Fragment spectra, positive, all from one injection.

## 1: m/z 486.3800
327.289	1000 = C20H39O3+
97.101	695 = C7H13+
95.086	689 = C7H11+
81.070	634 = C6H9+
83.086	592 = C6H11+
451.342	554 = C27H47O5+ loss of H2O + NH3
69.070	541 = C5H9+
109.101	474 = C8H13+
125.060	440 = C7H9O2+
57.070	348 = C4H9+
93.070	347 = C7H9+
111.117	345 = C8H15+
97.065	338 = C6H9O+
71.086	327 = C5H11+
291.268	325 = C20H35O+
121.101	299
123.117	286 = C9H15+
95.049	258 = C6H7O+
107.086	250 = C8H11+
135.117	244 = C10H15+
153.091	243 = C9H13O2+
111.081	238 = C7H11O+
67.055	206 = C5H7+
55.055	198 = C4H7+
125.096	191
309.279	170 = C20H37O2+
447.346	170
85.101	167 = C6H13+
Identity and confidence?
Tentative composition C27H52NO6+. It comes off at 5.6 min.

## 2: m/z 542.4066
209.117	1000 = C12H17O3+
81.070	518 = C6H9+
507.369	436 = C30H51O6+ loss of H2O + NH3
109.101	350 = C8H13+
167.107	313 = C10H15O2+
191.107	283 = C12H15O2+
95.086	269 = C7H11+
149.096	254 = C10H13O+
227.127	190 = C12H19O4+
121.101	189
163.112	186 = C11H15O+
93.070	185 = C7H9+
107.086	181 = C8H11+
97.101	179 = C7H13+
83.086	166 = C6H11+
69.070	161 = C5H9+
135.117	155 = C10H15+
99.044	151 = C5H7O2+
101.060	146 = C5H9O2+
71.086	144 = C5H11+
67.055	140 = C5H7+
57.070	140 = C4H9+
119.086	137 = C9H11+
299.258	124 = C18H35O3+
133.101	122
97.065	112 = C6H9O+
125.096	108
105.070	107 = C8H9+
Which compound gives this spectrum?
Tentative composition C30H56NO7+. A better scan would help confirm this. It comes off at 5.6 min.
Chance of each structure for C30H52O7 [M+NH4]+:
- Cubensic acid, CCC(C)CC(C=C(C)C(O)C(C)C=CC(O)C(C)C=CC(O)C(C)C=C(C)C(O)C(C)C(=O)O)CO (0.08)
- C=CC(C=C(O)C(O)C(C)C=CC(O)C(C)CCC(O)C(C)C=C(C)C(O)C(C)C(=O)O)CC(C)CC (0.08)
- none of these (0.84)

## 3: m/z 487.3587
487.361	1000 = C25H52NaO7+ (precursor)
469.330	140
217.159	119 = C15H21O+
95.086	112 = C7H11+
183.102	101 = C10H15O3+
81.070	96 = C6H9+
109.101	89 = C8H13+
95.049	81 = C6H7O+
153.091	72 = C9H13O2+
69.070	70 = C5H9+
97.065	65 = C6H9O+
83.086	64 = C6H11+
97.101	63 = C7H13+
93.070	61 = C7H9+
125.060	59 = C7H9O2+
165.091	59 = C10H13O2+
121.065	55 = C8H9O+
111.081	54 = C7H11O+
121.101	53
57.070	53 = C4H9+
107.086	51 = C8H11+
89.060	50
441.336	47
71.086	46 = C5H11+
423.326	44
147.117	44 = C11H15+
123.117	42 = C9H15+
85.101	42 = C6H13+
Annotation?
Likely formula C25H52O7 ([M+Na]+, ion C25H52NaO7+). Another ion of the same compound would help confirm this. It comes off at 5.6 min.

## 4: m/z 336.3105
89.060	1000
151.097	601 = C6H15O4+
133.086	269
57.070	269 = C4H9+
71.086	262 = C5H11+
85.101	196 = C6H13+
184.073	160
319.284	146 = C18H39O4+ loss of NH3
250.253	79 = C17H32N+ loss of CH10O4
107.070	64 = C4H11O3+
95.086	54 = C7H11+
97.101	48 = C7H13+
81.070	48 = C6H9+
69.070	45 = C5H9+
83.086	40
109.101	34
99.117	26
67.055	24
121.101	22
107.085	21
What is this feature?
[M+NH4]+ of C18H38O4; probably Triethylene Glycol Monododecyl Ether, CCCCCCCCCCCCOCCOCCOCCO or a near isomer. It comes off at 5.5 min.
Chance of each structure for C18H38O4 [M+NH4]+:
- Triethylene Glycol Monododecyl Ether, CCCCCCCCCCCCOCCOCCOCCO (0.78)
- 2-[2-[2-(10-methylundecoxy)ethoxy]ethoxy]ethanol, CC(C)CCCCCCCCCOCCOCCOCCO (0.03)
- none of these (0.19)

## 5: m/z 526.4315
89.060	1000
133.086	664
327.201	317 = C14H31O8+
99.044	255 = C5H7O2+
211.133	246 = C12H19O3+
193.122	187 = C12H17O2+
177.113	175
81.070	143 = C6H9+
101.060	138 = C5H9O2+
175.112	136 = C12H15O+
133.101	126
95.086	91 = C7H11+
113.060	89 = C6H9O2+
85.065	88 = C5H9O+
209.118	87 = C12H17O3+
107.086	74 = C8H11+
57.070	69 = C4H9+
71.086	68 = C5H11+
195.138	67 = C12H19O2+
109.101	63 = C8H13+
147.117	62 = C11H15+
83.086	62 = C6H11+
121.101	57
93.070	56 = C7H9+
119.086	54 = C9H11+
447.347	53
151.112	50 = C10H15O+
69.070	49 = C5H9+
Annotation?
Likely formula C27H56O8 ([M+NH4]+, ion C27H60NO8+). A better scan would help confirm this. It comes off at 5.6 min.
Chance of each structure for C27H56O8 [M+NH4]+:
- CCCCCCCCCCCCCOCCOCCOCCOCCOCCOCCOCCO (0.17)
- CCCCCCCCCCCC(C)OCCOCCOCCOCCOCCOCCOCCO (in silico) (0.09)
- none of these (0.74)

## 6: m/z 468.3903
89.060	1000
133.086	489
71.086	266 = C5H11+
57.070	262 = C4H9+
85.101	192 = C6H13+
177.112	136
451.365	118 = C24H51O7+ loss of NH3
283.175	100 = C12H27O7+
257.247	60 = C16H33O2+
95.086	55 = C7H11+
73.065	55 = C4H9O+
97.101	54 = C7H13+
184.073	44
109.101	43 = C8H13+
447.346	39
81.070	38
69.070	38
111.117	37
83.086	35
117.091	34
87.044	33
215.089	30
99.117	30
107.070	28
107.085	27
121.101	26
93.070	23
301.274	22
What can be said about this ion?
Tentatively Hexaethylene glycol monododecyl ether, CCCCCCCCCCCCOCCOCCOCCOCCOCCOCCO or a related isomer (C24H50O7, [M+NH4]+). It comes off at 5.5 min.
Chance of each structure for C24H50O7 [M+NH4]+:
- Hexaethylene glycol monododecyl ether, CCCCCCCCCCCCOCCOCCOCCOCCOCCOCCO (0.56)
- none of these (0.44)

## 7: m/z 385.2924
385.293	1000 = C20H42NaO5+ (precursor)
95.086	189 = C7H11+
81.070	156 = C6H9+
109.101	138 = C8H13+
57.070	102 = C4H9+
83.086	98 = C6H11+
71.086	91 = C5H11+
69.070	88 = C5H9+
97.101	84 = C7H13+
121.101	83
351.290	73
67.055	73 = C5H7+
107.086	72 = C8H11+
123.117	70 = C9H15+
93.070	70 = C7H9+
85.101	61 = C6H13+
121.065	52 = C8H9O+
184.073	50
99.081	48 = C6H11O+
135.117	43 = C10H15+
344.261	42
366.306	41
125.096	40
133.102	39
71.050	39 = C4H7O+
79.054	37 = C6H7+
119.086	36 = C9H11+
123.080	35
What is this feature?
[M+Na]+ of C20H42O5; probably 3,6,9,12-Tetraoxatetracosan-1-ol, CCCCCCCCCCCCOCCOCCOCCOCCO or a near isomer. Another ion of the same compound would help confirm this. It comes off at 5.5 min.

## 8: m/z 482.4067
89.060	1000
133.086	593
283.175	447 = C12H27O7+
177.112	175
57.070	74 = C4H9+
71.086	73 = C5H11+
81.070	61 = C6H9+
95.086	51 = C7H11+
109.101	46 = C8H13+
85.101	46 = C6H13+
447.350	43
195.123	39
239.149	36
121.101	35
83.086	34
107.086	31
107.070	30
135.117	28
95.049	26
67.055	25
87.044	25
125.096	24
93.070	24
69.070	22
184.074	21
Which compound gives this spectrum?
Likely formula C25H52O7 ([M+NH4]+, ion C25H56NO7+). It comes off at 5.6 min.
Chance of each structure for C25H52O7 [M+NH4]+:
- CCCCCCCCCCCCCOCCOCCOCCOCCOCCOCCO (0.27)
- CCCCCCCCCCCC(C)OCCOCCOCCOCCOCCOCCO (in silico) (0.08)
- none of these (0.65)

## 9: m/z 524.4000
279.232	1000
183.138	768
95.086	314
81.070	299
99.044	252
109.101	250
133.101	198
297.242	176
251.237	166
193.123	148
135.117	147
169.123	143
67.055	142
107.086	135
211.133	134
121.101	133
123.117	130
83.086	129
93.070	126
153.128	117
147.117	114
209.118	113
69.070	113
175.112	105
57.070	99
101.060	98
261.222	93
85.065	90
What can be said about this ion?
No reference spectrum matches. No confident formula. Low-mass fragments fit 153.128 C10H17O+, 147.117 C11H15+, 135.117 C10H15+, 123.117 C9H15+, 109.101 C8H13+, 107.086 C8H11+, 101.060 C5H9O2+, 95.086 C7H11+, 93.070 C7H9+, 85.065 C5H9O+, 83.086 C6H11+, 81.070 C6H9+, 69.070 C5H9+, 67.055 C5H7+, 57.070 C4H9+. It comes off at 5.6 min.

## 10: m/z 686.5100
73.029	1000 = C3H5O2+
89.060	488
133.086	285
71.086	266 = C5H11+
57.070	258 = C4H9+
85.101	181 = C6H13+
81.070	152 = C6H9+
95.086	123 = C7H11+
184.074	121 = C5H15NO4P+
125.096	108
109.101	106 = C8H13+
227.128	104 = C12H19O4+
97.101	93 = C7H13+
93.070	92 = C7H9+
87.044	84 = C4H7O2+
121.101	81
177.113	80
83.086	76 = C6H11+
447.347	74 = C28H47O4+
99.044	74 = C5H7O2+
107.085	73 = C8H11+
205.107	68
69.070	68 = C5H9+
67.055	59 = C5H7+
111.081	51 = C7H11O+
119.085	50 = C9H11+
73.065	48 = C4H9O+
133.102	48
Which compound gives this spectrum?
Tentative composition C38H73NO7P+. Another ion of the same compound would help confirm this. It comes off at 5.6 min.

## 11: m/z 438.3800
89.060	1000
133.086	673
239.149	531 = C10H23O6+
57.070	322 = C4H9+
71.086	294 = C5H11+
81.070	189 = C6H9+
95.086	184 = C7H11+
85.101	182 = C6H13+
109.101	143 = C8H13+
177.112	130
121.101	124
69.070	120 = C5H9+
85.029	120 = C4H5O2+
421.354	104 = C23H49O6+ loss of NH3
83.086	97 = C6H11+
135.117	96 = C10H15+
97.101	89 = C7H13+
123.117	86 = C9H15+
93.070	85 = C7H9+
107.086	84 = C8H11+
67.055	75 = C5H7+
151.097	63 = C6H15O4+
97.065	62 = C6H9O+
109.065	48 = C7H9O+
147.117	46 = C11H15+
119.086	44 = C9H11+
143.070	44 = C7H11O3+
149.132	43 = C11H17+
Best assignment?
Likely formula C23H48O6 ([M+NH4]+, ion C23H52NO6+). It comes off at 5.5 min.
Chance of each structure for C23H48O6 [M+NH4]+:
- 2-[2-[2-[2-(2-tridecoxyethoxy)ethoxy]ethoxy]ethoxy]ethanol, CCCCCCCCCCCCCOCCOCCOCCOCCOCCO (0.49)
- none of these (0.51)

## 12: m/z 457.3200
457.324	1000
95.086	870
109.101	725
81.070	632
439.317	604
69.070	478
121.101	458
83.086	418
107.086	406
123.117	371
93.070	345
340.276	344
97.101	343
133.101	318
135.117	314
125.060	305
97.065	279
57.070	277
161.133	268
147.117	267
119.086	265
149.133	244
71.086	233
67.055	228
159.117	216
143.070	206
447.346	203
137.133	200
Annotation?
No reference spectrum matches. No confident formula. Low-mass fragments fit 161.133 C12H17+, 159.117 C12H15+, 149.133 C11H17+, 147.117 C11H15+, 137.133 C10H17+, 135.117 C10H15+, 123.117 C9H15+, 119.086 C9H11+, 109.101 C8H13+, 107.086 C8H11+, 97.101 C7H13+, 95.086 C7H11+, 93.070 C7H9+, 83.086 C6H11+, 81.070 C6H9+, 71.086 C5H11+, 69.070 C5H9+, 67.055 C5H7+, 57.070 C4H9+. It comes off at 5.5 min.

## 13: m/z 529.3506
189.164	1000 = C14H21+
529.352	657 = C30H50NaO6+ (precursor)
191.179	557 = C14H23+
451.321	442
511.342	442 = C30H48NaO5+ loss of H2O
187.112	367 = C13H15O+
95.086	354 = C7H11+
203.180	309 = C15H23+
219.138	309 = C14H19O2+
119.086	291 = C9H11+
135.117	291 = C10H15+
469.332	271
109.101	260 = C8H13+
121.101	248
159.117	234 = C12H15+
81.070	232 = C6H9+
133.101	222
147.117	210 = C11H15+
89.060	176
189.128	168 = C13H17O+
107.086	164 = C8H11+
161.133	154 = C12H17+
205.123	148 = C13H17O2+
201.128	145 = C14H17O+
93.070	139 = C7H9+
163.112	137 = C11H15O+
185.132	132 = C14H17+
247.133	127 = C15H19O3+
Annotation?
Likely formula C30H50O6 ([M+Na]+, ion C30H50NaO6+). A better scan would help confirm this. It comes off at 5.6 min.

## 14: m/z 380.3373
89.060	1000
133.086	403
363.312	317 = C20H43O5+ loss of NH3
195.123	315 = C8H19O5+
71.086	293 = C5H11+
57.070	281 = C4H9+
85.101	191 = C6H13+
177.112	95
95.086	80 = C7H11+
81.070	78 = C6H9+
107.070	67 = C4H11O3+
151.097	57 = C6H15O4+
109.101	56 = C8H13+
69.070	54 = C5H9+
121.101	53
97.101	51 = C7H13+
184.073	40
73.065	39
83.086	38
67.055	36
111.117	31
364.313	30
93.070	30
257.247	29
107.085	29
135.117	29
99.117	27
99.080	25
Which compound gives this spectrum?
[M+NH4]+ of C20H42O5; probably 3,6,9,12-Tetraoxatetracosan-1-ol, CCCCCCCCCCCCOCCOCCOCCOCCO or a near isomer. It comes off at 5.5 min.
Chance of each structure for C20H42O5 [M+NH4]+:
- 3,6,9,12-Tetraoxatetracosan-1-ol, CCCCCCCCCCCCOCCOCCOCCOCCO (0.79)
- 2-[2-[2-[2-(3-methylundecoxy)ethoxy]ethoxy]ethoxy]ethanol, CCCCCCCCC(C)CCOCCOCCOCCOCCO (0.06)
- none of these (0.15)

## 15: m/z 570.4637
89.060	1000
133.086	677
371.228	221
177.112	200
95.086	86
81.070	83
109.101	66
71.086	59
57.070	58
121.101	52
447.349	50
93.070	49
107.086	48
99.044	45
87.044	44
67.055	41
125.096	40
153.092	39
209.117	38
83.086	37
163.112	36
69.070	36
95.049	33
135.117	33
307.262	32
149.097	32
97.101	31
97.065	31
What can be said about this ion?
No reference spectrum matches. No confident formula. Low-mass fragments fit 109.101 C8H13+, 95.086 C7H11+, 89.060 C4H9O2+, 81.070 C6H9+, 71.086 C5H11+, 57.070 C4H9+. Possible markers: 89.060 (polyethylene glycol unit). It comes off at 5.6 min.

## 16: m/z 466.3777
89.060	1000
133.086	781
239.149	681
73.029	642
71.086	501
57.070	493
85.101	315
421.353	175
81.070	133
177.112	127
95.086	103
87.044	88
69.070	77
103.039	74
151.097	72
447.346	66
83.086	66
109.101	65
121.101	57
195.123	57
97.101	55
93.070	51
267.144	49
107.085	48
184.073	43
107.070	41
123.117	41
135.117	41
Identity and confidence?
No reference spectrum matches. No confident formula. Low-mass fragments fit 109.101 C8H13+, 103.039 C4H7O3+, 97.101 C7H13+, 95.086 C7H11+, 93.070 C7H9+, 89.060 C4H9O2+, 87.044 C4H7O2+, 85.101 C6H13+, 83.086 C6H11+, 81.070 C6H9+, 73.029 C3H5O2+, 71.086 C5H11+, 69.070 C5H9+, 57.070 C4H9+. Possible markers: 89.060 (polyethylene glycol unit). It comes off at 5.7 min.

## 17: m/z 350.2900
87.044	1000 = C4H7O2+
89.060	428
151.097	347 = C6H15O4+
71.086	321 = C5H11+
57.070	310 = C4H9+
85.101	221 = C6H13+
107.070	170 = C4H11O3+
184.073	108
247.227	92 = C14H31O3+
95.086	86 = C7H11+
133.086	77
81.070	66 = C6H9+
109.101	53 = C8H13+
83.086	52 = C6H11+
69.070	43 = C5H9+
97.101	38
123.117	35
121.101	33
119.086	29
73.029	28
67.055	27
107.085	26
93.070	26
55.055	25
333.275	24
333.302	23
99.081	22
309.224	22
What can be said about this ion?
Likely formula C18H36O5 ([M+NH4]+, ion C18H40NO5+). It comes off at 5.5 min.
Chance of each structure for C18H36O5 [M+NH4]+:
- 4-[2-(2-decoxyethoxy)ethoxy]butanoic acid, CCCCCCCCCCOCCOCCOCCCC(=O)O (0.20)
- none of these (0.80)

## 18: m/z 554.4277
73.029	1000 = C3H5O2+
89.060	930 = C4H9O2+
133.086	623
71.086	406 = C5H11+
57.070	387 = C4H9+
85.101	275 = C6H13+
177.112	165 = C8H17O4+
327.201	164 = C14H31O8+
209.118	108 = C12H17O3+
81.070	91 = C6H9+
95.086	80 = C7H11+
87.044	70 = C4H7O2+
99.044	67 = C5H7O2+
554.430	67 = C28H60NO9+ (precursor)
69.070	66 = C5H9+
83.086	65 = C6H11+
103.039	61 = C4H7O3+
97.101	60 = C7H13+
447.349	60
93.070	59 = C7H9+
205.106	58 = C9H17O5+
109.101	53 = C8H13+
509.406	50 = C27H57O8+ loss of CH3NO
121.101	48
107.086	45 = C8H11+
99.117	43 = C7H15+
519.367	42
163.112	41 = C11H15O+
Best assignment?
Likely formula C28H56O9 ([M+NH4]+, ion C28H60NO9+). A better scan would help confirm this. It comes off at 5.6 min.
Chance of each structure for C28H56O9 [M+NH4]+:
- CCCCCCCCCCCCCC(=O)OCCOCCOCCOCCOCCOCCOCCO (0.21)
- none of these (0.79)

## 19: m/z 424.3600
89.060	1000
133.086	521
57.070	286 = C4H9+
71.086	273 = C5H11+
407.337	206 = C22H47O6+ loss of NH3
85.101	192 = C6H13+
239.149	171 = C10H23O6+
177.112	106
95.086	66 = C7H11+
97.101	63 = C7H13+
69.070	62 = C5H9+
81.070	62 = C6H9+
73.065	51 = C4H9O+
83.086	50 = C6H11+
109.101	48 = C8H13+
257.247	45
121.101	38
151.097	35
99.117	33
111.117	33
97.065	33
107.086	32
135.117	30
125.060	30
107.070	29
67.055	28
195.122	26
117.091	25
Identity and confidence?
Tentatively Laureth-5, CCCCCCCCCCCCOCCOCCOCCOCCOCCO or a related isomer (C22H46O6, [M+NH4]+). It comes off at 5.5 min.
Chance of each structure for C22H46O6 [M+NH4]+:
- Laureth-5, CCCCCCCCCCCCOCCOCCOCCOCCOCCO (0.68)
- CCCCCC(C)CCCCCOCCOCCOCCOCCOCCO (0.07)
- CCCCCCCCC(C)CCOCCOCCOCCOCCOCCO (0.06)
- CCCCCCC(C)CCCCOCCOCCOCCOCCOCCO (0.03)
- none of these (0.16)

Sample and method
Sample origin: Homo sapiens
MS platform: Q Exactive
Clinical group: healthy
Method: C18 positive ESI, Q Exactive
Material: vagina
Extract: ethanol-water (9:1)
Dataset: Amerindians UrbanizationGradient
Accession: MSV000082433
